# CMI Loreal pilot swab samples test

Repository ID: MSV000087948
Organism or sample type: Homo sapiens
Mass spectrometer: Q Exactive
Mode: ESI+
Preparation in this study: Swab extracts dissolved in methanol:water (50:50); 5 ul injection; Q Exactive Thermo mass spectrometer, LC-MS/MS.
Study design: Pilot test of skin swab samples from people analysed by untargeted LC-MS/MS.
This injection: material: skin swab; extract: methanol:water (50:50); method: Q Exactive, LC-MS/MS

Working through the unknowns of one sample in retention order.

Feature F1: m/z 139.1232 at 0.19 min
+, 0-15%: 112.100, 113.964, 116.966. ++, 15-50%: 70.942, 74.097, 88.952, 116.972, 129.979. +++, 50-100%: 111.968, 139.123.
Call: Best ion formula, uncertain: C8H15N2+. The call may need more than this one scan. Much of the strong signal is not assigned to this ion.

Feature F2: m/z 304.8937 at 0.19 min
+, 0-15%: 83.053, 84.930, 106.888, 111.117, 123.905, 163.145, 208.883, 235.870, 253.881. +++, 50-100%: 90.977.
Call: Likely inorganic or metal-containing ion. Estimated probability 0.80.

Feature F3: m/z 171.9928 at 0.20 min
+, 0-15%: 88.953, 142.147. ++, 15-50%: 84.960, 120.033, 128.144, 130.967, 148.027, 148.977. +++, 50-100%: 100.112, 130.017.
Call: Unassigned.

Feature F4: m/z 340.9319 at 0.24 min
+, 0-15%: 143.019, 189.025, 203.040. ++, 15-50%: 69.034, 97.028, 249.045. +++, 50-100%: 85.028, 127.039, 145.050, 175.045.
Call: Small ions: 127.039 C6H7O3+, 97.028 C5H5O2+, 85.028 C4H5O2+, 69.034 C4H5O+.

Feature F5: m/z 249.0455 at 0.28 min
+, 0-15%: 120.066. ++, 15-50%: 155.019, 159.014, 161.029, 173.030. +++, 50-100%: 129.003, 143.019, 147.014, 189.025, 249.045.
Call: Losses from the precursor: C2H4O2 to 189.025.

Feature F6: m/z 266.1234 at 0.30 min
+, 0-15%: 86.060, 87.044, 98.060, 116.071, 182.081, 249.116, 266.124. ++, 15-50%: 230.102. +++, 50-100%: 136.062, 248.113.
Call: Ion C10H20NO7+, likely [M+H]+ of C10H19NO7; structure open. Estimated probability 0.83.
Structure candidates for C10H19NO7 [M+H]+, most likely first: 1-[(3-carboxypropyl)amino]-1-deoxy-fructofuranose, O=C(O)CCCNCC1(O)OC(CO)C(O)C1O (18%); O=C(O)CCCNCC1(O)OCC(O)C(O)C1O (7%); O=CC(NCCCC(=O)O)C(O)C(O)C(O)CO (in silico) (4%); O=C(O)CCCNC1C(O)OC(CO)C(O)C1O (4%); not listed (67%)
Assigned peaks: 86.060: C4H8NO+; 87.044: C4H7O2+; 98.060: C5H8NO+; 116.071: C5H10NO2+; 182.081: C9H12NO3+ (CH8O4 lost); 230.102: C10H16NO5+ (2 H2O lost); 248.113: C10H18NO6+ (H2O lost); 266.124: precursor

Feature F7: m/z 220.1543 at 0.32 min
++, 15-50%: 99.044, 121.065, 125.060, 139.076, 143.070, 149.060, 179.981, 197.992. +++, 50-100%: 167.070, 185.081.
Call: Ion C10H22NO4+, likely [M+NH4]+ of C10H18O4; structure open. Much of the strong signal is not assigned to this ion.

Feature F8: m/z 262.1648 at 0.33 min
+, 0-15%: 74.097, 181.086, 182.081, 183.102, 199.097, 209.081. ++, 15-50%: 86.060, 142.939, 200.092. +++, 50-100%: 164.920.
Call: Best ion formula, uncertain: C12H24NO5+. The call may need more than this one scan. Much of the strong signal is not assigned to this ion.
